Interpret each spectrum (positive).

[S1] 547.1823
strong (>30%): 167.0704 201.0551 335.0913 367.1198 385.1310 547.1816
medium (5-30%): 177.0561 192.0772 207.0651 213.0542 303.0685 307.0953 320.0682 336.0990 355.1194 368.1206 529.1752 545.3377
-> Ion formula probably C27H31O12+. Observed at 3.5 min.

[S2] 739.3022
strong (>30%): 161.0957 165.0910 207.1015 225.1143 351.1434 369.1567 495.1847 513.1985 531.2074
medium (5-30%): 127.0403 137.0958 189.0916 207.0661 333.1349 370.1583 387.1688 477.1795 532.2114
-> Low-mass fragments fit 161.0957 C11H13O+, 137.0958 C9H13O+. No confident formula. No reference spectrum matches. Observed at 3.2 min.

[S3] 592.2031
strong (>30%): 175.0386 [C10H7O3+] 207.0657 [C11H11O4+] 326.1394 [C19H20NO4+]
medium (5-30%): 147.0432 177.0546 [C10H9O3+] 208.0684 327.1423 351.1050 369.1184 [C17H21O9+] 589.2344
weak (<5%): 119.0500 [C8H7O+] 145.0275 150.0919 176.0406 178.0558
-> Ion formula probably C28H34NO13+. Estimated probability 0.81. Observed at 2.7 min.

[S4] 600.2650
strong (>30%): 249.1124 [C14H17O4+]
medium (5-30%): 167.0695 [C9H11O3+] 187.0741 207.0664 [C11H11O4+] 250.1169 251.1239 267.1221 [C14H19O5+] 268.1281 289.0726 345.2384 405.1907 [C22H29O7+ loss of C6H13NO6]
weak (<5%): 189.0928 204.0785 219.1041 234.1143 243.1736 396.1663 [C19H26NO8+] 423.2058
-> Tentatively Lyoniresinol 9'-glucoside, COc1cc(C2c3c(cc(OC)c(O)c3OC)CC(CO)C2COC2OC(CO)C(O)C(O)C2O)cc(OC)c1O or a related isomer (C28H38O13, [M+NH4]+). Class: Lignan glycosides. Estimated probability 0.55. Observed at 2.2 min.
Structure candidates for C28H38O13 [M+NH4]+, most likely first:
  55% Lyoniresinol 9'-glucoside, COc1cc(C2c3c(cc(OC)c(O)c3OC)CC(CO)C2COC2OC(CO)C(O)C(O)C2O)cc(OC)c1O
  17% Lyoniresinol 9-glucoside, COc1cc(C2c3c(cc(OC)c(O)c3OC)CC(COC3OC(CO)C(O)C(O)C3O)C2CO)cc(OC)c1O
  28% something else

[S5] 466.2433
strong (>30%): 121.0652 [C8H9O+] 121.1018 [C9H13+] 138.0925 [C8H12NO+] 191.0819 448.2345 [C24H34NO7+ loss of H2O] 466.2449 [C24H36NO8+ (precursor)]
medium (5-30%): 93.0707 [C7H9+] 122.0692 149.0948 167.1074 [C10H15O2+] 293.1424 303.0527 307.1319 311.1474 325.1384 433.1636 449.2312 451.1711
-> Ion formula probably C24H36NO8+. This scan alone may not settle the call. Estimated probability 0.86. Observed at 2.4 min.
Structure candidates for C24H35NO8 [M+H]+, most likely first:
  7% COCCC(CC1(C(=O)NC(COCc2cccc(OC)c2)CC(=O)O)CCCC1)C(=O)O
  6% O=C(C=CC=CCCCCCOC1OC(CO)C(O)C(O)C1O)NCCc1ccc(O)cc1 (in silico)
  5% COCCC(CC1(C(=O)NC(COCc2ccc(OC)cc2)CC(=O)O)CCCC1)C(=O)O
  82% something else

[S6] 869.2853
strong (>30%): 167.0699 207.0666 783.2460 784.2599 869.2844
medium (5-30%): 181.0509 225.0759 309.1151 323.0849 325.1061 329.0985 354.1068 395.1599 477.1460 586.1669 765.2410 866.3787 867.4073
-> No confident formula. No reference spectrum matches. Observed at 3.8 min.

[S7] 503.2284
strong (>30%): 201.1632 [C15H21+] 259.0970 [C15H15O4+]
medium (5-30%): 95.0842 105.0186 [C3H5O4+] 121.1015 [C9H13+] 145.0510 145.1030 149.0972 [C10H13O+] 159.1173 [C12H15+] 161.0602 [C10H9O2+] 177.0550 [C10H9O3+] 199.1491 [C15H19+] 217.1587 [C15H21O+] 218.1645 229.0855 [C14H13O3+] 235.1667 325.1038 383.1898
-> Ion formula probably C27H35O9+. Estimated probability 0.84. Observed at 3.3 min.

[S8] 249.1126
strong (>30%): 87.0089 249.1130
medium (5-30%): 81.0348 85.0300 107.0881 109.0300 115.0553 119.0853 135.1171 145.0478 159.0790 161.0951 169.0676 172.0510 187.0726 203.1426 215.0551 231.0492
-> Low-mass fragments fit 135.1171 C10H15+, 119.0853 C9H11+. No confident formula. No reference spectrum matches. Observed at 2.6 min.

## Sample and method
Organism: Citrus sinensis
Acquired on: maXis 4G
Preparation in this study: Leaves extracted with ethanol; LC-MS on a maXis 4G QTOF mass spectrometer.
Method: maXis 4G LC-MS
Extract: ethanol
Material: leaf
Dataset: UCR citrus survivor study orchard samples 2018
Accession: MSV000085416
